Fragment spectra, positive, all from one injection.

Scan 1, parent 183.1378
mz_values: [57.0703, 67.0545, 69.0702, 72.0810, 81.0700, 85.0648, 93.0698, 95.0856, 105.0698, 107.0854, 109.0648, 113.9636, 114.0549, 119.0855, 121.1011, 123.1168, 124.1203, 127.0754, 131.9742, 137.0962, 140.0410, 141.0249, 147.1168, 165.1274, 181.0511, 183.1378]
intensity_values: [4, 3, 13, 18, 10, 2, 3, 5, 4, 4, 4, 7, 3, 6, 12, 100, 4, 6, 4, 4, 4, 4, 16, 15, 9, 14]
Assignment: C11H19O2+; most likely C11H18O2 as [M+H]+. No structure assigned. Retention time: 3.2 min.
Peak formulas, by exact mass: 183.1378: C11H19O2+ precursor; 165.1274: C11H17O+ (loss of H2O); 147.1168: C11H15+ (loss of 2 H2O); 127.0754: C7H11O2+ (loss of C4H8); 123.1168: C9H15+ (loss of C2H4O2); 121.1011: C9H13+ (loss of C2H6O2); 119.0855: C9H11+ (loss of C2H8O2); 105.0698: C8H9+ (loss of C3H10O2); 95.0856: C7H11+ (loss of C4H8O2); 81.0700: C6H9+; 69.0702: C5H9+; 57.0703: C4H9+
Chance of each structure for C11H18O2 [M+H]+: CC1(C)CCCC2(C)OC(=O)CC12, p=9%; 6-(3-hexenyl)tetrahydro-2H-pyran-2-one, CCC=CCCC1CCCC(=O)O1, p=7%; something else, p=84%

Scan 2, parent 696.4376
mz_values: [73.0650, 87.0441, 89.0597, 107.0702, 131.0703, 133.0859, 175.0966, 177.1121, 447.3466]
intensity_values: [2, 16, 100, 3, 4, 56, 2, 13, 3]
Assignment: Likely HO-PEG15-OH, OCCOCCOCCOCCOCCOCCOCCOCCOCCOCCOCCOCCOCCOCCOCCO (C30H62O16, [M+NH4]+). Retention time: 3.2 min.
Peak formulas, by exact mass: 177.1121: C8H17O4+; 133.0859: C6H13O3+; 131.0703: C6H11O3+; 89.0597: C4H9O2+; 87.0441: C4H7O2+
Chance of each structure for C30H62O16 [M+NH4]+: HO-PEG15-OH, OCCOCCOCCOCCOCCOCCOCCOCCOCCOCCOCCOCCOCCOCCOCCO, p=89%; something else, p=11%

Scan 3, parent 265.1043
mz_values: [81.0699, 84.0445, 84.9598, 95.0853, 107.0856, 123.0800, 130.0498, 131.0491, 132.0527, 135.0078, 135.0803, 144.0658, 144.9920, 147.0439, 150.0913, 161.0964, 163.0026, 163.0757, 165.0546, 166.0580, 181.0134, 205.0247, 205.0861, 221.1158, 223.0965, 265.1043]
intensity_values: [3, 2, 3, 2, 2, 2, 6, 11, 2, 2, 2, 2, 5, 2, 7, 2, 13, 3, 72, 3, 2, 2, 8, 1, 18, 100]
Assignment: C12H18NaO5+; most likely C12H18O5 as [M+Na]+. No structure assigned. Retention time: 3.2 min.
Peak formulas, by exact mass: 265.1043: C12H18NaO5+ precursor; 223.0965: C12H15O4+ (loss of H3NaO); 205.0861: C12H13O3+ (loss of H5NaO2); 165.0546: C9H9O3+; 163.0757: C10H11O2+; 131.0491: C9H7O+; 81.0699: C6H9+

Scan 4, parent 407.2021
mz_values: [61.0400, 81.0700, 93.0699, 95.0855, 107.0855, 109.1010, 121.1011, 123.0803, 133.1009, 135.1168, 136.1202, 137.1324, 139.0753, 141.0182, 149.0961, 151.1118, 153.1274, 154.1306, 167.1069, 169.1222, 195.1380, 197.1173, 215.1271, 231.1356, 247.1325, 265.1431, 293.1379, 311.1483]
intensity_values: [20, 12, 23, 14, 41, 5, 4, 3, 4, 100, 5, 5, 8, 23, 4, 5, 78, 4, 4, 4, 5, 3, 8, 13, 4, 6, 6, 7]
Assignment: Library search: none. Candidate ion formulas, none certain: C17H31N2O9+, score 0.48. Fragments with one fitting formula: 153.1274 C10H17O+, 141.0182 C6H5O4+, 137.1324 C10H17+, 135.1168 C10H15+, 107.0855 C8H11+, 95.0855 C7H11+, 93.0699 C7H9+, 81.0700 C6H9+. Retention time: 3.2 min.

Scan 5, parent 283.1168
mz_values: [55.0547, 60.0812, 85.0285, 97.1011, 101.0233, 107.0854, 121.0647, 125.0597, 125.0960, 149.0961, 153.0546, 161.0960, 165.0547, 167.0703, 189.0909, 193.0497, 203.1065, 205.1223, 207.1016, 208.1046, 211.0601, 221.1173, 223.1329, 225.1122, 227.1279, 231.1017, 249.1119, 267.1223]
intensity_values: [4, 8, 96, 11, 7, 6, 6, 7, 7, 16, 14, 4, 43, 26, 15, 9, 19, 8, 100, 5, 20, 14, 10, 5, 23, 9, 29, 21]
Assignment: C14H19O6+; most likely C14H18O6 as [M+H]+. No structure assigned. Retention time: 3.2 min.
Peak formulas, by exact mass: 227.1279: C12H19O4+ (loss of C2O2); 225.1122: C12H17O4+ (loss of C2H2O2); 221.1173: C13H17O3+ (loss of CH2O3); 211.0601: C10H11O5+ (loss of C4H8O); 207.1016: C12H15O3+ (loss of C2H4O3); 205.1223: C13H17O2+ (loss of CH2O4); 203.1065: C13H15O2+ (loss of CH4O4); 193.0497: C10H9O4+ (loss of C4H10O2); 189.0909: C12H13O2+ (loss of C2H6O4); 167.0703: C9H11O3+; 165.0547: C9H9O3+; 161.0960: C11H13O+; 153.0546: C8H9O3+; 149.0961: C10H13O+; 125.0960: C8H13O+; 125.0597: C7H9O2+; 121.0647: C8H9O+; 107.0854: C8H11+; 101.0233: C4H5O3+; 97.1011: C7H13+; 85.0285: C4H5O2+

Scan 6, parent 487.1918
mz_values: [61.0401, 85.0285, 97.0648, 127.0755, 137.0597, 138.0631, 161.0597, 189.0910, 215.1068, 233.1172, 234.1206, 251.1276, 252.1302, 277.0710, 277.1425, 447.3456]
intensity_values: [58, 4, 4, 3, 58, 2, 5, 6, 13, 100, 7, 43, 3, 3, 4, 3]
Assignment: Tentative composition C21H36KO10+. Another ion of the same compound would help confirm this. Retention time: 3.2 min.
Peak formulas, by exact mass: 251.1276: C14H19O4+; 233.1172: C14H17O3+; 215.1068: C14H15O2+; 189.0910: C12H13O2+; 161.0597: C10H9O2+; 137.0597: C8H9O2+; 97.0648: C6H9O+

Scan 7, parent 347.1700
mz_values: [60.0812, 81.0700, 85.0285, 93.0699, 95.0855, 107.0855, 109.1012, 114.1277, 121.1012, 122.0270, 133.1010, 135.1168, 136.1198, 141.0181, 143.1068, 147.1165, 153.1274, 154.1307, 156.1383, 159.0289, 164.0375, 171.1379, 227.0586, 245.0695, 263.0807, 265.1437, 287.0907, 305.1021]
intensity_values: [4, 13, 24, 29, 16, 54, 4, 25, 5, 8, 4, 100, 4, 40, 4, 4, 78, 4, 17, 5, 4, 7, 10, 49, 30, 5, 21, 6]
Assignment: C16H27O8+; most likely C16H26O8 as [M+H]+. No structure assigned. Retention time: 3.2 min.
Peak formulas, by exact mass: 265.1437: C15H21O4+ (loss of CH6O4); 171.1379: C10H19O2+; 159.0289: C6H7O5+; 153.1274: C10H17O+; 141.0181: C6H5O4+; 135.1168: C10H15+; 133.1010: C10H13+; 121.1012: C9H13+; 109.1012: C8H13+; 107.0855: C8H11+; 95.0855: C7H11+; 93.0699: C7H9+; 85.0285: C4H5O2+; 81.0700: C6H9+

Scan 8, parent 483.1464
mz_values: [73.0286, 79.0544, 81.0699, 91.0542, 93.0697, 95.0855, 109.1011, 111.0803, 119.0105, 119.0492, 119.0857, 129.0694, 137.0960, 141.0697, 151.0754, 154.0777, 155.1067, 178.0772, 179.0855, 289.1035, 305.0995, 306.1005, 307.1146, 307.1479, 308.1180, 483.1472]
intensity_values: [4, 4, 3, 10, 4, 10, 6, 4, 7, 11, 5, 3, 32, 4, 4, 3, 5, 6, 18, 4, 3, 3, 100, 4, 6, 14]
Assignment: Ion formula C20H28NaO12+; adduct and structure open. A better scan would help confirm this. Retention time: 3.2 min.
Peak formulas, by exact mass: 483.1472: C20H28NaO12+ precursor; 307.1146: C14H20NaO6+; 289.1035: C14H18NaO5+; 179.0855: C14H11+; 155.1067: C9H15O2+; 151.0754: C9H11O2+; 137.0960: C9H13O+; 119.0857: C9H11+; 119.0492: C8H7O+; 119.0105: C5H4NaO2+; 109.1011: C8H13+; 95.0855: C7H11+; 93.0697: C7H9+; 91.0542: C7H7+

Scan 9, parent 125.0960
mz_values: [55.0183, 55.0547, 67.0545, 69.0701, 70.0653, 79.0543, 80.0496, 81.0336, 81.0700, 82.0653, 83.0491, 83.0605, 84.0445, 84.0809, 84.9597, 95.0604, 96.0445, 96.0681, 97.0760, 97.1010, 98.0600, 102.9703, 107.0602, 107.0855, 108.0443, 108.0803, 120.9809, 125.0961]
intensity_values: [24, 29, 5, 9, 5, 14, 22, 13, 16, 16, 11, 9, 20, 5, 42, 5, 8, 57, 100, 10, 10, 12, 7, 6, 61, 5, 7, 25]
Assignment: Ion formula C8H13O+; adduct and structure open. Retention time: 3.3 min.

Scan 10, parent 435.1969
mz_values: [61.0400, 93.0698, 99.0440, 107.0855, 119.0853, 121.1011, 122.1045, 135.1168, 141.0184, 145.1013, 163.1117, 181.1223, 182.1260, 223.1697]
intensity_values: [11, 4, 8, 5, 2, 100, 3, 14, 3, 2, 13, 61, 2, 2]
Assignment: Tentative composition C21H32NaO8+. Another ion of the same compound would help confirm this. Retention time: 3.3 min.
Peak formulas, by exact mass: 181.1223: C11H17O2+; 163.1117: C11H15O+; 135.1168: C10H15+; 121.1011: C9H13+; 107.0855: C8H11+; 99.0440: C5H7O2+; 93.0698: C7H9+

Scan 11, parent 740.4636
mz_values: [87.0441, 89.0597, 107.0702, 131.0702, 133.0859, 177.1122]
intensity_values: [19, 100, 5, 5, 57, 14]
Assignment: Likely HO-PEG16-OH, OCCOCCOCCOCCOCCOCCOCCOCCOCCOCCOCCOCCOCCOCCOCCOCCO (C32H66O17, [M+NH4]+). Likely class: Organooxygen compounds. Retention time: 3.3 min.
Peak formulas, by exact mass: 177.1122: C8H17O4+; 133.0859: C6H13O3+; 131.0702: C6H11O3+; 107.0702: C4H11O3+; 89.0597: C4H9O2+; 87.0441: C4H7O2+
Chance of each structure for C32H66O17 [M+NH4]+: HO-PEG16-OH, OCCOCCOCCOCCOCCOCCOCCOCCOCCOCCOCCOCCOCCOCCOCCOCCO, p=84%; something else, p=16%

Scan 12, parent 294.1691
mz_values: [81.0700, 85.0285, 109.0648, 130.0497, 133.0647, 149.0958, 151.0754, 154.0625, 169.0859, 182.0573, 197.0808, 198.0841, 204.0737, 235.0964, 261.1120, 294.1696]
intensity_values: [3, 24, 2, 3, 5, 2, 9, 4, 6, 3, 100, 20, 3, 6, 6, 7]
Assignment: Tentative composition C16H24NO4+. Retention time: 3.3 min.
Peak formulas, by exact mass: 294.1696: C16H24NO4+ precursor; 235.0964: C13H15O4+ (loss of C3H9N); 197.0808: C10H13O4+ (loss of C6H11N); 169.0859: C9H13O3+; 151.0754: C9H11O2+; 133.0647: C9H9O+; 85.0285: C4H5O2+

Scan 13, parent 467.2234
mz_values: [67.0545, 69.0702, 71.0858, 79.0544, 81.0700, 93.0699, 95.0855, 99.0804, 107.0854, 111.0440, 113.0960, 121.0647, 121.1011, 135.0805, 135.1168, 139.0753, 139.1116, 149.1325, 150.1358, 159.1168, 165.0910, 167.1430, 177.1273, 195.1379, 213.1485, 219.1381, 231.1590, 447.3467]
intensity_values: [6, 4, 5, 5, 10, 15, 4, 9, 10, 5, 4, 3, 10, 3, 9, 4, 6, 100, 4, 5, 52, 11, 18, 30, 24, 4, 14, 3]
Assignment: Tentative composition C19H35N2O11+. Retention time: 3.3 min.
Peak formulas, by exact mass: 231.1590: C12H23O4+; 213.1485: C12H21O3+; 195.1379: C12H19O2+; 177.1273: C12H17O+; 167.1430: C11H19O+; 165.0910: C10H13O2+; 159.1168: C12H15+; 149.1325: C11H17+; 139.1116: C9H15O+; 135.1168: C10H15+; 121.1011: C9H13+; 113.0960: C7H13O+; 111.0440: C6H7O2+; 107.0854: C8H11+; 99.0804: C6H11O+; 95.0855: C7H11+; 93.0699: C7H9+; 81.0700: C6H9+; 79.0544: C6H7+; 71.0858: C5H11+; 69.0702: C5H9+; 67.0545: C5H7+

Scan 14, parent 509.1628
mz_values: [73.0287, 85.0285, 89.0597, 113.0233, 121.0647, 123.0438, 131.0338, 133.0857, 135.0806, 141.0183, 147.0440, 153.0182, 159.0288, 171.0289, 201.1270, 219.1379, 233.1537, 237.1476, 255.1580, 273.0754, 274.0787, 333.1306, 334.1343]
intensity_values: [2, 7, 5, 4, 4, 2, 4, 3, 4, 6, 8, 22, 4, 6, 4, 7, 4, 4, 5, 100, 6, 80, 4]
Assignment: Tentative composition C22H30NaO12+. Another ion of the same compound would help confirm this. Retention time: 3.3 min.
Peak formulas, by exact mass: 333.1306: C16H22NaO6+; 273.0754: C15H13O5+; 255.1580: C14H23O4+; 219.1379: C14H19O2+; 171.0289: C7H7O5+; 159.0288: C6H7O5+; 153.0182: C7H5O4+; 147.0440: C9H7O2+; 141.0183: C6H5O4+; 113.0233: C5H5O3+; 89.0597: C4H9O2+; 85.0285: C4H5O2+

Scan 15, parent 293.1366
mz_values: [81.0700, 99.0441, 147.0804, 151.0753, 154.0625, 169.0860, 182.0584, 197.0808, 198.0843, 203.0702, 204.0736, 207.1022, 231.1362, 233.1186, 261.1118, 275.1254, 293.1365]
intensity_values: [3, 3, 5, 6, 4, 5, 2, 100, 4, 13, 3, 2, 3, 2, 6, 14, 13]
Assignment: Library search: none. Candidate ion formulas, none certain: C14H22NaO5+, score 0.15. Losses from the precursor: H2O to 275.1254. Fragments with one fitting formula: 169.0860 C9H13O3+. Retention time: 3.3 min.

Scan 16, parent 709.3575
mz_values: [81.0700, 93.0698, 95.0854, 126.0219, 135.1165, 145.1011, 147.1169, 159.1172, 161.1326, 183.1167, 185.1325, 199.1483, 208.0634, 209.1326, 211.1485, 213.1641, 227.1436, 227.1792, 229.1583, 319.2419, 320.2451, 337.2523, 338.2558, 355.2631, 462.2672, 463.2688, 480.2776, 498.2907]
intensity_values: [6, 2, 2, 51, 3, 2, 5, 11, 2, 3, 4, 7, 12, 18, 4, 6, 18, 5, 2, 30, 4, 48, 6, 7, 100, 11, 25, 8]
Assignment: Tentative composition C32H57N2O13S+. Retention time: 3.4 min.
Peak formulas, by exact mass: 498.2907: C22H44NO11+; 480.2776: C26H42NO5S+; 355.2631: C24H35O2+; 227.1792: C17H23+; 227.1436: C16H19O+; 213.1641: C16H21+; 211.1485: C16H19+; 208.0634: C7H14NO4S+; 199.1483: C15H19+; 185.1325: C14H17+; 159.1172: C12H15+; 147.1169: C11H15+; 126.0219: C2H8NO3S+; 81.0700: C6H9+

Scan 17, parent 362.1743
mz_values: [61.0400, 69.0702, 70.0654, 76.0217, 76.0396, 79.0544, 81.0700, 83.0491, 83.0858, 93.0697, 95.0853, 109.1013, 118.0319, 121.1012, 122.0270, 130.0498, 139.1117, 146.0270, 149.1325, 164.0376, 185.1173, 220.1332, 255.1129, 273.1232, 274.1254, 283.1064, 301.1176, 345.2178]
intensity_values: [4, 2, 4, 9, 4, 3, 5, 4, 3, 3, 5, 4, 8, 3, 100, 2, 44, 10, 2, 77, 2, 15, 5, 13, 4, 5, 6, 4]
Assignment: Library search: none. Candidate ion formulas, none certain: C15H28N3O5S+, score 0.19. Fragments with one fitting formula: 139.1117 C9H15O+, 81.0700 C6H9+. Retention time: 3.4 min.

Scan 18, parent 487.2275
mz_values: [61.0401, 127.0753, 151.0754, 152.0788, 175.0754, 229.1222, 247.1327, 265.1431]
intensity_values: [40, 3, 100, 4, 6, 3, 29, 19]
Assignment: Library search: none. Candidate ion formulas, none certain: C22H35N2O10+, score 0.47. Fragments with one fitting formula: 151.0754 C9H11O2+. Retention time: 3.4 min.

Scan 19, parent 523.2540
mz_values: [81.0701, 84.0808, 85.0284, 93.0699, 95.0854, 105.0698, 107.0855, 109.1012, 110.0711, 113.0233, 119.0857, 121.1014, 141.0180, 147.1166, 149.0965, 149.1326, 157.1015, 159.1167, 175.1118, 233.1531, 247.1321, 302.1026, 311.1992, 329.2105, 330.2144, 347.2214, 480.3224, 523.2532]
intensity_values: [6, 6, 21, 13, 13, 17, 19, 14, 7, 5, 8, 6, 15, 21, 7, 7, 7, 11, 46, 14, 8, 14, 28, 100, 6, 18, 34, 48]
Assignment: C27H39O10+; most likely C27H38O10 as [M+H]+. No structure assigned. Likely class: Steroids and steroid derivatives. Retention time: 3.4 min.
Peak formulas, by exact mass: 523.2532: C27H39O10+ precursor; 347.2214: C21H31O4+; 329.2105: C21H29O3+; 311.1992: C21H27O2+; 247.1321: C15H19O3+; 233.1531: C15H21O2+; 175.1118: C12H15O+; 159.1167: C12H15+; 157.1015: C12H13+; 149.1326: C11H17+; 149.0965: C10H13O+; 147.1166: C11H15+; 141.0180: C6H5O4+; 121.1014: C9H13+; 119.0857: C9H11+; 113.0233: C5H5O3+; 109.1012: C8H13+; 107.0855: C8H11+; 105.0698: C8H9+; 95.0854: C7H11+; 93.0699: C7H9+; 85.0284: C4H5O2+; 81.0701: C6H9+

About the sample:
Source: Homo sapiens
MS platform: Q Exactive
Method: C18 RP-UHPLC, positive mode, Q Exactive
Material: urine
Data set: IIN - Seed Urine Data
Keywords: Urine, Diabetes, Human
Accession: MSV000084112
